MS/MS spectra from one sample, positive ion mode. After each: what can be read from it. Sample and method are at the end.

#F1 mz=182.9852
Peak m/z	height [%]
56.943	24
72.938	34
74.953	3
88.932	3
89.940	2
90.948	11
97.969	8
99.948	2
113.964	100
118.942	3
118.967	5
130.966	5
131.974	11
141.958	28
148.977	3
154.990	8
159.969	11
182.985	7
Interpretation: Reads as inorganic or metal-containing ion. (p = 0.80). tR 824 s.

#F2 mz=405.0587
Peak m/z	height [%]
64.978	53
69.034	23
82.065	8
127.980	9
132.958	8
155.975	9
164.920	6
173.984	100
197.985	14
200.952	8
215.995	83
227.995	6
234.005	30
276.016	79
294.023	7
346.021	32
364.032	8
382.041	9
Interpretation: Mass differences fit C5H7NO3 to 276.016. Small ions: 82.065 C5H8N+, 69.034 C4H5O+. tR 834 s.

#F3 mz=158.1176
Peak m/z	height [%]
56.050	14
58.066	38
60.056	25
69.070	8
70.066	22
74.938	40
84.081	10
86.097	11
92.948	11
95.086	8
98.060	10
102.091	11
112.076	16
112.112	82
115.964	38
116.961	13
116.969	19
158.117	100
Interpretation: Likely formula C8H15NO2 ([M+H]+, ion C8H16NO2+). (p = 0.76). tR 867 s.
Peaks: 56.050 = C3H6N+ | 58.066 = C3H8N+ | 69.070 = C5H9+ (C3H7NO2 lost) | 70.066 = C4H8N+ (C4H8O2 lost) | 84.081 = C5H10N+ (C3H6O2 lost) | 86.097 = C5H12N+ (C3H4O2 lost) | 95.086 = C7H11+ (CH5NO2 lost) | 98.060 = C5H8NO+ (C3H8O lost) | 102.091 = C5H12NO+ (C3H4O lost) | 112.076 = C6H10NO+ (C2H6O lost) | 112.112 = C7H14N+ (CH2O2 lost) | 158.117 = C8H16NO2+ precursor

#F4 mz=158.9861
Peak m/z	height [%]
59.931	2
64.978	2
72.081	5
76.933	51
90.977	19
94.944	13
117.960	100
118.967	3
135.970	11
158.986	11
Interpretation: Reads as inorganic or metal-containing ion. (p = 0.80). tR 820 s.

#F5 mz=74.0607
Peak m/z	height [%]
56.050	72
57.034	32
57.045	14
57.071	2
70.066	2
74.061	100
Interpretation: Best ion formula, uncertain: C3H8NO+. (p = 0.89). tR 856 s.
Peaks: 56.050 = C3H6N+ (H2O lost) | 57.034 = C3H5O+ (NH3 lost) | 74.061 = C3H8NO+ precursor
Structure candidates for C3H7NO [M+H]+, most likely first: 2-aminoprop-2-en-1-ol, C=C(N)CO, p=15% | N-Methylacetamide, CNC(C)=O, p=11% | Propanamide, CCC(N)=O, p=9% | 3-aminoprop-2-en-1-ol, NC=CCO, p=8% | Aminoacetone, CC(=O)CN, p=7% | something else, p=50%

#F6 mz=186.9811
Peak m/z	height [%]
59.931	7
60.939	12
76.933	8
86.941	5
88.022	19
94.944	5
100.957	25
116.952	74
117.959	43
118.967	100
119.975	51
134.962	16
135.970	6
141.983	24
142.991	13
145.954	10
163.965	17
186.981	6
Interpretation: Reads as inorganic or metal-containing ion. (p = 0.80). tR 862 s.

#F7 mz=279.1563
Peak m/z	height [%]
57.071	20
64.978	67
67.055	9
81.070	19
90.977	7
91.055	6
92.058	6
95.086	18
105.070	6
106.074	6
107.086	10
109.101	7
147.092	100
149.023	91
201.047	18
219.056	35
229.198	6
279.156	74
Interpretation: Best ion formula, uncertain: C14H24NaO4+. The call may need more than this one scan. tR 864 s.

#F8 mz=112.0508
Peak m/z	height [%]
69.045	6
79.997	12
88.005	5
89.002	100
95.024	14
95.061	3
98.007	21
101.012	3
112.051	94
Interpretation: Best ion formula, uncertain: C4H6N3O+. Some main peaks are unassigned, so the spectrum may be mixed. tR 839 s.

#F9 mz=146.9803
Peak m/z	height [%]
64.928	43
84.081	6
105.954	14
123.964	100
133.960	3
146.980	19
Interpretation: Reads as inorganic or metal-containing ion. (p = 0.80). tR 823 s.

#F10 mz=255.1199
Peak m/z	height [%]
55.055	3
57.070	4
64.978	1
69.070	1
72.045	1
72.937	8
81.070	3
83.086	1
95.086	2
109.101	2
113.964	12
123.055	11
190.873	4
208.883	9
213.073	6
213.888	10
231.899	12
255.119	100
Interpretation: Best ion formula, uncertain: C11H20NaO5+. The call may need more than this one scan. tR 842 s.

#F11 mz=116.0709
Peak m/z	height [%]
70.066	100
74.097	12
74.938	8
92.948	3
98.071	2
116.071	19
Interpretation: Likely Proline, O=C(O)C1CCCN1 or a close isomer (C5H9NO2, [M+H]+). Likely class: Carboxylic acids and derivatives. (p = 0.80). tR 859 s.
Peaks: 70.066 = C4H8N+ (CH2O2 lost) | 116.071 = C5H10NO2+ precursor
Structure candidates for C5H9NO2 [M+H]+, most likely first: Proline, O=C(O)C1CCCN1, p=40% | 2-(prop-1-enylamino)acetic acid, CC=CNCC(=O)O, p=3% | something else, p=57%

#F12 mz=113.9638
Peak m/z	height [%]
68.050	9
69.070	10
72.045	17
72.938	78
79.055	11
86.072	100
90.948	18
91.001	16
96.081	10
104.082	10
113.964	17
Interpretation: Reads as iron adduct ion (FeC2H4NO+). (p = 0.97). tR 826 s.

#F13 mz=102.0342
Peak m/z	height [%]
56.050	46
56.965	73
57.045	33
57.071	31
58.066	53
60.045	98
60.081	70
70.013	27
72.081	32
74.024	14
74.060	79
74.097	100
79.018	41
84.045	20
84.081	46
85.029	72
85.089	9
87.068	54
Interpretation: Unknown. tR 820 s.

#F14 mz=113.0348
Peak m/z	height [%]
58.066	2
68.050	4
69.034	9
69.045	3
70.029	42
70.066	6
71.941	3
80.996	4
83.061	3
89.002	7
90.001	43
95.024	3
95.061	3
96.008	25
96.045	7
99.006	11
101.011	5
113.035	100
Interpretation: Ion formula C4H5N2O2+; adduct and structure open. tR 825 s.

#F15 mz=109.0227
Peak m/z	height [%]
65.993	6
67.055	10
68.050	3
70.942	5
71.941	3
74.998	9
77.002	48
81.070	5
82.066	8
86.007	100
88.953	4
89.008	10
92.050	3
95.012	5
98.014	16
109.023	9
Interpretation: No confident match or formula. tR 835 s.

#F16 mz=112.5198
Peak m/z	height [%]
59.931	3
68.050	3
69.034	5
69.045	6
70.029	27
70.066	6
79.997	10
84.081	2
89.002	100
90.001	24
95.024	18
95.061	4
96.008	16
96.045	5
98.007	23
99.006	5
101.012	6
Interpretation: No confident match or formula. tR 825 s.

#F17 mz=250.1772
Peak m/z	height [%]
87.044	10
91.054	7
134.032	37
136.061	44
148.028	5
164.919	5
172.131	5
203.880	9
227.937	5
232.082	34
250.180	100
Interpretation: Mass differences fit C6H6 to 172.131. Small ions: 87.044 C4H7O2+. tR 827 s.

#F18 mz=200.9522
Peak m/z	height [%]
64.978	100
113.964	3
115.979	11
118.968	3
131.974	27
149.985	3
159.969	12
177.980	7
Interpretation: Reads as inorganic or metal-containing ion. (p = 0.80). tR 847 s.

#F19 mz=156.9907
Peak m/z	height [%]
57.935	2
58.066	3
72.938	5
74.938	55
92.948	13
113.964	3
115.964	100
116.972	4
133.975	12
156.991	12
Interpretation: Reads as inorganic or metal-containing ion. (p = 0.80). tR 865 s.

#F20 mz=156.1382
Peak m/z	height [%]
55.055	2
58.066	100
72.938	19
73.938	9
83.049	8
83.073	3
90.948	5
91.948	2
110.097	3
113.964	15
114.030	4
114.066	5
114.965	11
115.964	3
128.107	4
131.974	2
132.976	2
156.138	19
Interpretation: [M+H]+ of C9H17NO, probably Triacetonamine, CC1(C)CC(=O)CC(C)(C)N1. (p = 0.88). tR 831 s.
Peaks: 58.066 = C3H8N+ (C6H10O lost) | 83.049 = C5H7O+ (C4H11N lost) | 128.107 = C7H14NO+ (C2H4 lost) | 156.138 = C9H18NO+ precursor
Structure candidates for C9H17NO [M+H]+, most likely first: Triacetonamine, CC1(C)CC(=O)CC(C)(C)N1, p=88% | something else, p=12%

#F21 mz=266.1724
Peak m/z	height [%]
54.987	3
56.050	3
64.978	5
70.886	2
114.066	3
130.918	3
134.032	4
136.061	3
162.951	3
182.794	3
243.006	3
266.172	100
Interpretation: Ion formula C13H25NNaO3+; adduct and structure open. Another ion of the same compound would help confirm this. tR 852 s.

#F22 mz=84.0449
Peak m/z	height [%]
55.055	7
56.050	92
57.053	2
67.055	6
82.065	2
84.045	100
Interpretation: Mass differences fit CO to 56.050. tR 854 s.

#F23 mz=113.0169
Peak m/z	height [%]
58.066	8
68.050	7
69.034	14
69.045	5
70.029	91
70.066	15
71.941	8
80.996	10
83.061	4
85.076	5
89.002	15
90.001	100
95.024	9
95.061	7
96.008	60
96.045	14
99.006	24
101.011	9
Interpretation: Unassigned. tR 815 s.

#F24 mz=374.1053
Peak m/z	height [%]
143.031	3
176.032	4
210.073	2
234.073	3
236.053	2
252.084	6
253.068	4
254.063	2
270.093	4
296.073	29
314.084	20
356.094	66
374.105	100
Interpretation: Likely formula C13H21NO10 ([M+Na]+, ion C13H21NNaO10+). tR 817 s.

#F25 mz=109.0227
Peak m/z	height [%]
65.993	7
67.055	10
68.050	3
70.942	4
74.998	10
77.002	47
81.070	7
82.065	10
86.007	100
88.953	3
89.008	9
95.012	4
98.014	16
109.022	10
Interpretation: Unknown. tR 857 s.

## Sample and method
Acquired on: Q Exactive Plus
Study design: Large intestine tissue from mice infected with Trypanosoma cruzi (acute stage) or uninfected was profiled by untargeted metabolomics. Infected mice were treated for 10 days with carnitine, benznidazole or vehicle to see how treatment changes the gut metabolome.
Sample: method: C8 reverse phase, positive mode ddMS2, Q Exactive Plus; run type: blank
Dataset: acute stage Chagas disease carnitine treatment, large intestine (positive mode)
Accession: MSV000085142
